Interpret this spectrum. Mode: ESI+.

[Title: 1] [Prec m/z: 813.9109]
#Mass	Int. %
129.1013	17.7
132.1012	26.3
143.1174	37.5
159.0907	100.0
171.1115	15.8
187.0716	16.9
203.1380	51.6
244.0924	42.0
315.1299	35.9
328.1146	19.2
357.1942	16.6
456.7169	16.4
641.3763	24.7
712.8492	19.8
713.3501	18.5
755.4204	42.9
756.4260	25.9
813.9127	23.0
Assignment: By mass alone: 159.0907 C10H11N2+, 143.1174 C7H15N2O+. Observed at 4.4 min.

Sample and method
Species: Rattus norvegicus
Mass spectrometer: impact
Study design: Untargeted LC-MS/MS metabolomics of rat cecal contents arranged in a 96-deep-well plate, with blank wells interleaved between samples.
Sample metadata: material: cecal content; method: C18 reversed-phase UHPLC, positive mode, Bruker maXis Impact
